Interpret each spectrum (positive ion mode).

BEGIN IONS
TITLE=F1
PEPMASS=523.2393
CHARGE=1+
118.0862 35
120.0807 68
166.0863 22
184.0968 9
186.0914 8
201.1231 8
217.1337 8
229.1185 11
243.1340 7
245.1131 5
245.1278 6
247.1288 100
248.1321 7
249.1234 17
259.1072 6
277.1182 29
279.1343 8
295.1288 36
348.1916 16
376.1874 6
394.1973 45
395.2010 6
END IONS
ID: C24H35N4O9+; most likely C24H34N4O9 as [M+H]+. No structure assigned. Confidence 0.72. RT 2.6 min.
Peaks:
394.1973 = C19H28N3O6+
376.1874 = C19H26N3O5+
348.1916 = C18H26N3O4+
295.1288 = C14H19N2O5+
279.1343 = C14H19N2O4+
277.1182 = C14H17N2O4+
259.1072 = C14H15N2O3+
249.1234 = C13H17N2O3+
247.1288 = C10H19N2O5+
245.1278 = C14H17N2O2+
245.1131 = C10H17N2O5+
243.1340 = C11H19N2O4+
229.1185 = C10H17N2O4+
217.1337 = C13H17N2O+
201.1231 = C9H17N2O3+
186.0914 = C12H12NO+
184.0968 = C9H14NO3+
166.0863 = C9H12NO2+
120.0807 = C8H10N+
118.0862 = C5H12NO2+

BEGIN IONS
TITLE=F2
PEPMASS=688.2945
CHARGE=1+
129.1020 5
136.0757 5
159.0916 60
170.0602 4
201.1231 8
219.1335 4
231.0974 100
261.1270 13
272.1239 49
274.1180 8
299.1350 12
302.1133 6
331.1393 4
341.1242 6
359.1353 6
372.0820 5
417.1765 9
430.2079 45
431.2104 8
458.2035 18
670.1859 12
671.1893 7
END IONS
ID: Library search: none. No formula scored well. Fragments with one fitting formula: 159.0916 C10H11N2+, 129.1020 C6H13N2O+. RT 2.7 min.

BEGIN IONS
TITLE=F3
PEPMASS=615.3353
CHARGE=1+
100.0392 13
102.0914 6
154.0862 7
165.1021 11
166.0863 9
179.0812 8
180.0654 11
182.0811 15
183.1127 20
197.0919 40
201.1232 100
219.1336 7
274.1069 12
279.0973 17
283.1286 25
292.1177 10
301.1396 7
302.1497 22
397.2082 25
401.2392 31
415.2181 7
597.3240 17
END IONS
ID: C27H47N6O10+; most likely C27H46N6O10 as [M+H]+. No structure assigned. Likely class: Macrolactams. Confidence 0.82. RT 2.7 min.
Peaks:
597.3240 = C27H45N6O9+ (H2O lost)
415.2181 = C18H31N4O7+
302.1497 = C16H20N3O3+
292.1177 = C15H18NO5+
283.1286 = C13H19N2O5+
279.0973 = C13H15N2O5+
274.1069 = C15H16NO4+
219.1336 = C9H19N2O4+
201.1232 = C9H17N2O3+
197.0919 = C9H13N2O3+
183.1127 = C9H15N2O2+
182.0811 = C9H12NO3+
180.0654 = C9H10NO3+
179.0812 = C9H11N2O2+
166.0863 = C9H12NO2+
165.1021 = C9H13N2O+
154.0862 = C8H12NO2+
102.0914 = C5H12NO+
100.0392 = C4H6NO2+

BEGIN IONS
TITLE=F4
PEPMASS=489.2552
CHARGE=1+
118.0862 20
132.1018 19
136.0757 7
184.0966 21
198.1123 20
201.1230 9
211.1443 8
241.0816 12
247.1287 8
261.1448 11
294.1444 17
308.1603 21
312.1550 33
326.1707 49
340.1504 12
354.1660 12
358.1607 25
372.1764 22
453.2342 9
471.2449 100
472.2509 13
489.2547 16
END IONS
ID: C21H37N4O9+; most likely C21H36N4O9 as [M+H]+. No structure assigned. A better scan would help confirm this. Confidence 0.86. RT 2.7 min.
Peaks:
489.2547 = precursor
471.2449 = C21H35N4O8+ (H2O lost)
453.2342 = C21H33N4O7+ (2 H2O lost)
372.1764 = C16H26N3O7+
358.1607 = C15H24N3O7+
354.1660 = C16H24N3O6+
340.1504 = C15H22N3O6+
326.1707 = C15H24N3O5+
312.1550 = C14H22N3O5+
308.1603 = C15H22N3O4+
294.1444 = C14H20N3O4+
261.1448 = C11H21N2O5+
247.1287 = C10H19N2O5+
241.0816 = C10H13N2O5+
211.1443 = C11H19N2O2+
201.1230 = C9H17N2O3+
198.1123 = C10H16NO3+
184.0966 = C9H14NO3+
136.0757 = C8H10NO+
132.1018 = C6H14NO2+
118.0862 = C5H12NO2+

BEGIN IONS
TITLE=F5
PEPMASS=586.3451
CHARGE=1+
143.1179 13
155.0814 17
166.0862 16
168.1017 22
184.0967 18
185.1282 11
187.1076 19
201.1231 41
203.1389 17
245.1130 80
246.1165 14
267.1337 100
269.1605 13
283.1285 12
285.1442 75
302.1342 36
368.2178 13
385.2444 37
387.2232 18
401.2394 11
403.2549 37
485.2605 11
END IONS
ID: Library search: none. Ranked ion formulas (unconfirmed): C27H48N5O9+ (score 0.17, explains 96%). Fragments with one fitting formula: 155.0814 C7H11N2O2+, 143.1179 C7H15N2O+. RT 2.7 min.

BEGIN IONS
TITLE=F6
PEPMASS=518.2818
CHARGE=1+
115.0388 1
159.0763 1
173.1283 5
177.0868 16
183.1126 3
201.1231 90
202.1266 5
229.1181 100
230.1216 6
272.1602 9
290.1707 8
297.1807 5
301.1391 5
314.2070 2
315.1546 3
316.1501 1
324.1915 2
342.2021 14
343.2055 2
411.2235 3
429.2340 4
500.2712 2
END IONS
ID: Tentative composition C22H40N5O9+. Confidence 0.72. RT 2.7 min.
Peaks:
429.2340 = C19H33N4O7+ (C3H7NO2 lost)
342.2021 = C16H28N3O5+
301.1391 = C13H21N2O6+
297.1807 = C15H25N2O4+
290.1707 = C12H24N3O5+
272.1602 = C12H22N3O4+
229.1181 = C10H17N2O4+
201.1231 = C9H17N2O3+
177.0868 = C6H13N2O4+
173.1283 = C8H17N2O2+

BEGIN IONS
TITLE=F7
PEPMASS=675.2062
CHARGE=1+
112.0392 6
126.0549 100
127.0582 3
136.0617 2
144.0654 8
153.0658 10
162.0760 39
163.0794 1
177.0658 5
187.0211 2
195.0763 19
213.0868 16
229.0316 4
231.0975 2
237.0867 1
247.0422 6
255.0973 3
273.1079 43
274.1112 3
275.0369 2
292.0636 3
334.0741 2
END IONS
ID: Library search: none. No formula scored well. Fragments with one fitting formula: 153.0658 C7H9N2O2+, 144.0654 C6H10NO3+, 126.0549 C6H8NO2+, 112.0392 C5H6NO2+. RT 2.7 min.

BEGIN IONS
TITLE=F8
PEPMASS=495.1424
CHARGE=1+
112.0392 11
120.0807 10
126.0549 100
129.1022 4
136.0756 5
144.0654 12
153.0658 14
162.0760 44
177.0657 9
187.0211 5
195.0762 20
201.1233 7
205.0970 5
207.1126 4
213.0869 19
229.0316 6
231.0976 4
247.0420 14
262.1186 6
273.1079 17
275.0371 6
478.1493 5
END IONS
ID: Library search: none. Ranked ion formulas (unconfirmed): C22H27N2O9S+ (score 0.26, explains 97%). Fragments with one fitting formula: 162.0760 C6H12NO4+, 153.0658 C7H9N2O2+, 144.0654 C6H10NO3+, 136.0756 C8H10NO+, 126.0549 C6H8NO2+, 120.0807 C8H10N+, 112.0392 C5H6NO2+. RT 2.7 min.

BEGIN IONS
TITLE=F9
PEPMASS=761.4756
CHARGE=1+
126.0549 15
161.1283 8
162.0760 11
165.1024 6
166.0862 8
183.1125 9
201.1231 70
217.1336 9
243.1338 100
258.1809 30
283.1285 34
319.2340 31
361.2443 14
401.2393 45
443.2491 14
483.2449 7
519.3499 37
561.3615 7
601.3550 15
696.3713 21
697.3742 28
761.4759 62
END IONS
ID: [M+H]+ of C34H64N8O11; best candidate, uncertain: CC(=O)N(O)CCCCCNC(=O)CCC(=O)N(O)CCCCCNC(=O)CCC(=O)N(O)CCCCCNC(=O)CCC(=O)N(O)CCCCCN. Confidence 0.68. RT 2.7 min.
Peaks:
761.4759 = precursor
519.3499 = C23H47N6O7+
483.2449 = C22H35N4O8+
283.1285 = C13H19N2O5+
258.1809 = C12H24N3O3+
243.1338 = C11H19N2O4+
217.1336 = C13H17N2O+
201.1231 = C9H17N2O3+
183.1125 = C9H15N2O2+
166.0862 = C9H12NO2+
165.1024 = C9H13N2O+
162.0760 = C6H12NO4+
161.1283 = C7H17N2O2+
126.0549 = C6H8NO2+
Structure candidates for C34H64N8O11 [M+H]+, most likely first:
CC(=O)N(O)CCCCCNC(=O)CCC(=O)N(O)CCCCCNC(=O)CCC(=O)N(O)CCCCCNC(=O)CCC(=O)N(O)CCCCCN, p=68%
NCCCCCN(O)C(=O)CCC(=O)NCCCCCN(O)C(=O)CCC(=O)NCCCCCN(O)C(=O)CCC(=O)NCCCCCNC(=O)CO, p=5%
other, p=27%

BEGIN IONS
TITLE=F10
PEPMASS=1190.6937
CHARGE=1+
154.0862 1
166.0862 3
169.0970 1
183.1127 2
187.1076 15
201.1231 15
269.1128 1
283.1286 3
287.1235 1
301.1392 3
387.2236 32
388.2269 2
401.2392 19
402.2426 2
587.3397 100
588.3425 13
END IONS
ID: Ion formula C52H96N13O18+; adduct and structure open. Another ion of the same compound would help confirm this. Much of the strong signal is not assigned to this ion. RT 2.7 min.

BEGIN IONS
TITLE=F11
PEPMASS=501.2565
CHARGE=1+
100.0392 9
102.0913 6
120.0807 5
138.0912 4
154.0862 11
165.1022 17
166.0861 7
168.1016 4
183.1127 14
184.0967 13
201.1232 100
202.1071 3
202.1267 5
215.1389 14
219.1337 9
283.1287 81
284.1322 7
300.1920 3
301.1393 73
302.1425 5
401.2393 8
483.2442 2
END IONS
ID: C22H37N4O9+; most likely C22H36N4O9 as [M+H]+. No structure assigned. Confidence 0.88. RT 2.7 min.
Peaks:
401.2393 = C18H33N4O6+
301.1393 = C13H21N2O6+
283.1287 = C13H19N2O5+
219.1337 = C9H19N2O4+
215.1389 = C10H19N2O3+
201.1232 = C9H17N2O3+
184.0967 = C9H14NO3+
183.1127 = C9H15N2O2+
166.0861 = C9H12NO2+
165.1022 = C9H13N2O+
154.0862 = C8H12NO2+
120.0807 = C8H10N+
102.0913 = C5H12NO+
100.0392 = C4H6NO2+
Structure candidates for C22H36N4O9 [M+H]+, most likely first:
O=C1CCC(=O)OC(=O)CCC(=O)N(O)CCCCCNC(=O)CCC(=O)N(O)CCCCCN1 (in silico), p=16%
other, p=84%

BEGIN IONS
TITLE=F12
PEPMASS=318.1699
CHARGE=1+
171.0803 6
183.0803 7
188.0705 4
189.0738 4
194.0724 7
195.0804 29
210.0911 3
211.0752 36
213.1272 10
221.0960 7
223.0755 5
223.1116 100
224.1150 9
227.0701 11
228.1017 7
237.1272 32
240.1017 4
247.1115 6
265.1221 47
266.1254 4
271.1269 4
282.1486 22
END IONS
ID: Tentative composition C18H24NO4+. Confidence 0.82. RT 2.7 min.
Peaks:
282.1486 = C18H20NO2+ (2 H2O lost)
265.1221 = C18H17O2+ (2 H2O + NH3 lost)
247.1115 = C18H15O+ (H9NO3 lost)
237.1272 = C17H17O+ (CH7NO3 lost)
228.1017 = C14H14NO2+ (C4H10O2 lost)
223.1116 = C16H15O+ (C2H9NO3 lost)
223.0755 = C15H11O2+ (C3H13NO2 lost)
221.0960 = C16H13O+ (C2H11NO3 lost)
213.1272 = C15H17O+
188.0705 = C11H10NO2+
183.0803 = C13H11O+
171.0803 = C12H11O+

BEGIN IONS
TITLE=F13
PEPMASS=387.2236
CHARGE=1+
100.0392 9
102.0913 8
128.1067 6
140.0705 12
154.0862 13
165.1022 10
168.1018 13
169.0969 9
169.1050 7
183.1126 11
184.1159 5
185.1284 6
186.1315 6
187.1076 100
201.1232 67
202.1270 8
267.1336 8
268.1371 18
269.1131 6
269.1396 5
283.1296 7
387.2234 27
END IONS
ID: [M+H]+ of C17H30N4O6; a weak lead is Avaroferrin, O=C1CCC(=O)N(O)CCCCCNC(=O)CCC(=O)N(O)CCCCN1 or something close to it. Likely class: Macrolactams. Confidence 0.52. RT 2.7 min.
Peaks:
387.2234 = precursor
283.1296 = C13H19N2O5+
269.1131 = C12H17N2O5+
267.1336 = C13H19N2O4+
201.1232 = C9H17N2O3+
187.1076 = C8H15N2O3+
185.1284 = C9H17N2O2+
183.1126 = C9H15N2O2+
169.0969 = C8H13N2O2+
168.1018 = C9H14NO2+
165.1022 = C9H13N2O+
154.0862 = C8H12NO2+
140.0705 = C7H10NO2+
128.1067 = C7H14NO+
102.0913 = C5H12NO+
100.0392 = C4H6NO2+
Structure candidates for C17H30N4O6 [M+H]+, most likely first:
Avaroferrin, O=C1CCC(=O)N(O)CCCCCNC(=O)CCC(=O)N(O)CCCCN1, p=41%
other, p=59%

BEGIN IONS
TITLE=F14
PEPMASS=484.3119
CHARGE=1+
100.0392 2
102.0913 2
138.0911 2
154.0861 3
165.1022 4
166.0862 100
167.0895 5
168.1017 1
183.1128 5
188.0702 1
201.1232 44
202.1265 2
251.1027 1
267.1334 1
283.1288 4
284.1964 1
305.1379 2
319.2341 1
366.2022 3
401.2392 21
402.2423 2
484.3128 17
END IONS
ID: C23H42N5O6+; most likely C23H41N5O6 as [M+H]+. No structure assigned. Confidence 0.80. RT 2.8 min.
Peaks:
484.3128 = precursor
401.2392 = C18H33N4O6+ (C5H9N lost)
283.1288 = C13H19N2O5+
201.1232 = C9H17N2O3+
183.1128 = C9H15N2O2+
166.0862 = C9H12NO2+

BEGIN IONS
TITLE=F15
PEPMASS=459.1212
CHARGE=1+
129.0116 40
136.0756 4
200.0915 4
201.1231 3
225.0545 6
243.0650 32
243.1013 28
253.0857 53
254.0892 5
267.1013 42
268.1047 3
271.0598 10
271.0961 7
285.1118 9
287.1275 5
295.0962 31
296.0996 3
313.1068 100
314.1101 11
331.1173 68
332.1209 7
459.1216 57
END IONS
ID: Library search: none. Ranked ion formulas (unconfirmed): C22H23N2O7S+ (score 0.53, explains 97%). Top candidate: [M+H]+ of C22H22N2O7S. Assuming C22H23N2O7S+: peaks explained: 331.1173 C18H19O6+, 287.1275 C17H19O4+, 136.0756 C8H10NO+, 129.0116 C4H5N2OS+. RT 2.8 min.

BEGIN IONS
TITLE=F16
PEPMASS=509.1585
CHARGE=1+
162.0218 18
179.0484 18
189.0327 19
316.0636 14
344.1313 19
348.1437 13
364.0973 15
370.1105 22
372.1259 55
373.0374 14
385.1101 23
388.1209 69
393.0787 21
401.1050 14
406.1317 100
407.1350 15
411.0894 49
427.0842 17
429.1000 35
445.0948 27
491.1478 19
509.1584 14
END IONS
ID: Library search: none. Ranked ion formulas (unconfirmed): C23H29N2O9S+ (score 0.63, explains 96%). Top candidate: [M+H]+ of C23H28N2O9S. Assuming C23H29N2O9S+: fragment formulas: 491.1478 C23H27N2O8S+, 445.0948 C22H21O8S+, 429.1000 C22H21O7S+, 427.0842 C22H19O7S+, 411.0894 C22H19O6S+, 406.1317 C20H24NO6S+, 401.1050 C21H21O6S+, 393.0787 C22H17O5S+, 388.1209 C20H22NO5S+, 385.1101 C21H21O5S+, 372.1259 C20H22NO4S+, 370.1105 C20H20NO4S+, 348.1437 C18H22NO6+, 344.1313 C19H22NO3S+, 316.0636 C16H14NO4S+, 162.0218 C5H8NO3S+. Losses from the precursor: H2O to 491.1478. RT 2.8 min.

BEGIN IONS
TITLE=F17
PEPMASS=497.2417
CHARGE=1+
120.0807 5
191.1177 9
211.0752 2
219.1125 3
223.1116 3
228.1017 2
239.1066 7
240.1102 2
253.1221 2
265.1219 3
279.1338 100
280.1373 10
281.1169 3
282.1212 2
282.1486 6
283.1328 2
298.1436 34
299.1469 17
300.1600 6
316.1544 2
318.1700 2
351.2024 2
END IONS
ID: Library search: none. Ranked ion formulas (unconfirmed): C23H37N4O6S+ (score 0.11, explains 100%). Fragments with one fitting formula: 120.0807 C8H10N+. RT 2.8 min.

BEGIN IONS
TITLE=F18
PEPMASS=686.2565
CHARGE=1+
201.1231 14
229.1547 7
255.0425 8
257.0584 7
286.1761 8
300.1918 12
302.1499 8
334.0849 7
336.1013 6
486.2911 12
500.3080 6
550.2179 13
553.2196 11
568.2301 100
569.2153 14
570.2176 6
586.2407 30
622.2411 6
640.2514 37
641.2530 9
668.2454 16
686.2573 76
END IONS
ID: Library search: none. No formula scored well. Losses from the precursor: H2O to 668.2454, CH2O2 to 640.2514. RT 2.8 min.

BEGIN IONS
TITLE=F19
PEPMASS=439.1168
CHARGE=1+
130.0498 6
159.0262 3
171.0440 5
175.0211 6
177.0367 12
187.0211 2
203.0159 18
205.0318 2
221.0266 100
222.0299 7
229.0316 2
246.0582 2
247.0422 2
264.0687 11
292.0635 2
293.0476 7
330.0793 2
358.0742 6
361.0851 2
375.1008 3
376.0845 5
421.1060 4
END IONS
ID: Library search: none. Ranked ion formulas (unconfirmed): C19H23N2O8S+ (score 0.83, explains 100%). Top candidate: [M+H]+ of C19H22N2O8S. Assuming C19H23N2O8S+: fragment formulas: 421.1060 C19H21N2O7S+, 376.0845 C18H18NO6S+, 358.0742 C18H16NO5S+, 293.0476 C14H13O5S+, 264.0687 C13H14NO3S+, 221.0266 C11H9O3S+, 203.0159 C11H7O2S+, 177.0367 C10H9OS+, 175.0211 C10H7OS+, 130.0498 C5H8NO3+. RT 2.8 min.

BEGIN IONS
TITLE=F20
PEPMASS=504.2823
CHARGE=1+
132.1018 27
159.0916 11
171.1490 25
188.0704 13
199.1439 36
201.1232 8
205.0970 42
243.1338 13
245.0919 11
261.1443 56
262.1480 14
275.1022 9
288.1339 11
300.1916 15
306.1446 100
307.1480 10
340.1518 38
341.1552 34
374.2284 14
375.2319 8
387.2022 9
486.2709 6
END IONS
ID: Tentative composition C25H38N5O6+. Confidence 0.67. RT 2.9 min.
Peaks:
486.2709 = C25H36N5O5+ (H2O lost)
387.2022 = C20H27N4O4+
374.2284 = C17H32N3O6+
340.1518 = C18H20N4O3+•
306.1446 = C15H20N3O4+
300.1916 = C14H26N3O4+
288.1339 = C15H18N3O3+
275.1022 = C14H15N2O4+
261.1443 = C11H21N2O5+
245.0919 = C13H13N2O3+
243.1338 = C11H19N2O4+
205.0970 = C11H13N2O2+
201.1232 = C9H17N2O3+
199.1439 = C10H19N2O2+
188.0704 = C11H10NO2+
171.1490 = C9H19N2O+
159.0916 = C10H11N2+
132.1018 = C6H14NO2+

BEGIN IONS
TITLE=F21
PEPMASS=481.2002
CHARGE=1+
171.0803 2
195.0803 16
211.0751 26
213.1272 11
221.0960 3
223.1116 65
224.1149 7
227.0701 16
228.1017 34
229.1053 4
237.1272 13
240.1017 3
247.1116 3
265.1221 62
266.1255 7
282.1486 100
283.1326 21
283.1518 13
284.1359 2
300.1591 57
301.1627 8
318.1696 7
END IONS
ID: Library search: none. Ranked ion formulas (unconfirmed): C23H33N2O7S+ (score 0.43, explains 100%). RT 2.9 min.

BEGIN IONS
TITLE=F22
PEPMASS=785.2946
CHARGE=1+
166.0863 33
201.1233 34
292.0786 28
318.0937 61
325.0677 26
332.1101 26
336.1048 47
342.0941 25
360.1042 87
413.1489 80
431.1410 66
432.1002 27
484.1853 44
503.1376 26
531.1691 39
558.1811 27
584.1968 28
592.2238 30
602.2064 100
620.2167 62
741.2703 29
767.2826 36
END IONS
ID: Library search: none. No formula scored well. Losses from the precursor: H2O to 767.2826. RT 2.9 min.

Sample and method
Source: Streptomyces sp.
Mass spectrometer: Q Exactive
Preparation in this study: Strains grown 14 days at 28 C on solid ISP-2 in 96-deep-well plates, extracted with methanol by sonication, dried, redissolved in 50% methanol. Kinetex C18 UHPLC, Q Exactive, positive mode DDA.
Sample metadata: method: C18 reversed phase, positive mode DDA, Q Exactive; material: culture extract; extract: methanol; time: 14 days; medium: ISP-2 agar
Data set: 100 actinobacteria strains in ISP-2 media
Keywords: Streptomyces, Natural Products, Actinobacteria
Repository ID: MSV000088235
